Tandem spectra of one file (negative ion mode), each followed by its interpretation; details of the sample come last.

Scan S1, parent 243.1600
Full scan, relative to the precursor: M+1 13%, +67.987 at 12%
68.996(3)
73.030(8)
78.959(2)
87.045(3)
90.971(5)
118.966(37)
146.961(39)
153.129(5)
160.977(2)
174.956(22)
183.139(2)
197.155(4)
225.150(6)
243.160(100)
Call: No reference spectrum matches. No formula scored well. Losses from the precursor: H2O to 225.150. Small ions: 153.129 C10H17O-, 87.045 C4H7O2-, 73.030 C3H5O2-. RT 7.4 min. Collision energy 60.

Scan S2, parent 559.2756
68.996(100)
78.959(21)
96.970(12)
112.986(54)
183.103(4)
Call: Ion formula probably C27H43O12-. This scan alone may not settle the call. Some main peaks are unassigned, so the spectrum may be mixed. The spectrum may be mixed. RT 7.4 min. Collision energy 60.

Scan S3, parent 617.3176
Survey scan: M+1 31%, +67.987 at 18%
59.014(100) [C2H3O2-]
68.996(15)
71.014(10) [C3H3O2-]
73.030(6) [C3H5O2-]
78.959(12)
96.969(10)
101.025(8) [C4H5O3-]
112.986(11)
209.118(8) [C12H17O3-]
225.150(8) [C13H21O3-]
227.129(36) [C12H19O4-]
579.043(5)
599.308(8) [C30H47O12-]
617.318(8) [precursor]
Call: Ion formula probably C30H49O13-. Estimated probability 0.58. RT 7.5 min. Collision energy 60.

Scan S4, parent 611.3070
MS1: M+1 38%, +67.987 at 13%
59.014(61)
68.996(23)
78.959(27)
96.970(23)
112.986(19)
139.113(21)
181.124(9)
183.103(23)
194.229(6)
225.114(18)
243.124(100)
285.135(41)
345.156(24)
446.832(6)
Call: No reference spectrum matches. No formula scored well. Small ions: 139.113 C9H15O-, 59.014 C2H3O2-. RT 7.5 min. Collision energy 60.

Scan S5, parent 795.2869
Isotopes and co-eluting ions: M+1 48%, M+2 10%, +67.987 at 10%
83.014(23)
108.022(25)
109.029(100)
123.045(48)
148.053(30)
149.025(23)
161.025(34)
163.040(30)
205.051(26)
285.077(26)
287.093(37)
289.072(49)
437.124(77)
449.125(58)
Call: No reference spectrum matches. No formula scored well. Small ions: 123.045 C7H7O2-, 109.029 C6H5O2-, 83.014 C4H3O2-. RT 7.6 min. Collision energy 60.

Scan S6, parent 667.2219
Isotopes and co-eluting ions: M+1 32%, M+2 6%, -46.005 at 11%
68.996(100) [CH2NaO2-]
78.959(4)
96.970(3)
112.986(84) [C2H2NaO4-]
162.012(2)
165.020(7) [C8H5O4-]
167.035(4)
179.034(2)
180.044(4)
195.067(12) [C10H11O4-]
406.758(2)
408.392(2)
454.700(2)
463.992(2)
Call: Ion formula probably C29H40NaO16-. Another ion of the same compound would help confirm this. Estimated probability 0.64. RT 7.6 min. Collision energy 60.

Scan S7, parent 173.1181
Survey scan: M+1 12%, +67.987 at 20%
59.014(100) [C2H3O2-]
67.019(2)
68.996(2)
93.035(9) [C6H5O-]
100.934(2)
154.947(3)
173.119(13) [precursor]
Call: Ion formula probably C9H17O3-. Estimated probability 0.73. RT 7.8 min. Collision energy 60.

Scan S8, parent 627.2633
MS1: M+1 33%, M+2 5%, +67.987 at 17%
68.996(100) [CH2NaO2-]
112.986(84) [C2H2NaO4-]
Call: Ion formula probably C28H44NaO14-. Another ion of the same compound would help confirm this. Estimated probability 0.88. RT 7.9 min. Collision energy 60.

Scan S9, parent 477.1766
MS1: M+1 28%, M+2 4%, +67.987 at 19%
59.014(48) [C2H3O2-]
68.996(14)
71.014(22) [C3H3O2-]
112.986(13)
123.046(31) [C7H7O2-]
165.092(100) [C10H13O2-]
179.108(34) [C11H15O2-]
207.103(31) [C12H15O3-]
226.890(10)
273.817(10)
284.050(13)
325.670(11)
359.835(12)
427.118(11)
Call: Ion formula probably C24H29O10-. Estimated probability 0.78. RT 7.9 min. Collision energy 60.

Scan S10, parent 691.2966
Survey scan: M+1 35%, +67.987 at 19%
59.014(35) [C2H3O2-]
133.030(33) [C8H5O2-]
134.037(39) [C8H6O2-•]
135.045(87) [C8H7O2-]
145.030(22) [C9H5O2-]
146.037(90) [C9H6O2-•]
161.025(73) [C9H5O3-]
163.040(26) [C9H7O3-]
164.048(39) [C9H8O3-•]
179.072(100) [C10H11O3-]
181.053(19)
235.062(22) [C12H11O5-]
493.209(58) [C25H33O10-]
495.223(19) [C25H35O10-]
Call: Ion formula probably C35H47O14-. Estimated probability 0.63. RT 8.0 min. Collision energy 60.

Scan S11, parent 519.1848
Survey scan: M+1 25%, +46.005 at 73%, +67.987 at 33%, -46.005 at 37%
59.014(20) [C2H3O2-]
71.014(13) [C3H3O2-]
92.027(16) [C6H4O-•]
93.035(35) [C6H5O-]
100.933(11)
103.983(9)
125.049(12)
137.025(61) [C7H5O3-]
143.050(27) [C10H7O-]
185.061(26) [C12H9O2-]
227.072(100) [C14H11O3-]
325.246(14)
336.983(14)
451.198(86) [C23H31O9-]
Call: Ion formula probably C24H32NaO11-. Another ion of the same compound would help confirm this. Estimated probability 0.82. RT 8.0 min. Collision energy 60.

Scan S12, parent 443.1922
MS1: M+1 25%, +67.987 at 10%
59.014(60) [C2H3O2-]
71.014(31) [C3H3O2-]
78.959(10)
83.050(13) [C5H7O-]
97.079(7)
101.083(7)
151.113(15) [C10H15O-]
165.092(100) [C10H13O2-]
179.108(89) [C11H15O2-]
179.123(11)
207.102(50) [C12H15O3-]
229.085(7)
392.694(8)
443.190(16) [precursor]
Call: Ion formula probably C21H31O10-. Estimated probability 0.79. RT 8.1 min. Collision energy 60.

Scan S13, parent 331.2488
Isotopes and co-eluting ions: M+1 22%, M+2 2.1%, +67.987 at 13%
58.006(1)
78.959(1)
116.928(1)
125.097(2) [C8H13O-]
127.113(9) [C8H15O-]
143.107(1) [C8H15O2-]
155.108(3) [C9H15O2-]
157.123(4) [C9H17O2-]
171.103(3) [C9H15O3-]
201.113(1) [C10H17O4-]
295.229(1) [C18H31O3-]
313.239(4) [C18H33O4-]
329.233(2)
331.249(100) [precursor]
Call: Likely formula C18H36O5 ([M-H]-, ion C18H35O5-). Class: Fatty Acyls. Estimated probability 0.98. RT 8.3 min. Collision energy 60.
Candidates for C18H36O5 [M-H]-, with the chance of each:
Isophloionolic acid, O=C(O)CCCCCCCC(O)C(O)CCCCCCCCO: 0.30
9,10,11-trihydroxyoctadecanoic acid, CCCCCCCC(O)C(O)C(O)CCCCCCCC(=O)O: 0.19
9,10,13-trihydroxystearic acid, CCCCCC(O)CCC(O)C(O)CCCCCCCC(=O)O: 0.03
other: 0.48

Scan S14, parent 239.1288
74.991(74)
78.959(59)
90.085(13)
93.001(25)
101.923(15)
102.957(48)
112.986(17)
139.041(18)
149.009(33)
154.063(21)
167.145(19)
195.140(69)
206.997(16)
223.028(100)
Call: Ion formula probably C13H19O4-. Some main peaks are unassigned, so the spectrum may be mixed. The spectrum may be mixed. RT 8.5 min. Collision energy 60.

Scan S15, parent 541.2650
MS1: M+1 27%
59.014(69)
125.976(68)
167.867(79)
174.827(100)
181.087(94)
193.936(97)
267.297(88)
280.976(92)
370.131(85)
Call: Ion formula probably C27H41O11-. Another ion of the same compound would help confirm this. Some main peaks are unassigned, so the spectrum may be mixed. RT 8.5 min. Collision energy 60.

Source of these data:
Sample origin: Quercus ilex
MS platform: Thermo Q Exactive Orbitrap
Time: day 12
Treatment: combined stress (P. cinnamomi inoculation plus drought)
Method: negative mode
Material: leaf
Sample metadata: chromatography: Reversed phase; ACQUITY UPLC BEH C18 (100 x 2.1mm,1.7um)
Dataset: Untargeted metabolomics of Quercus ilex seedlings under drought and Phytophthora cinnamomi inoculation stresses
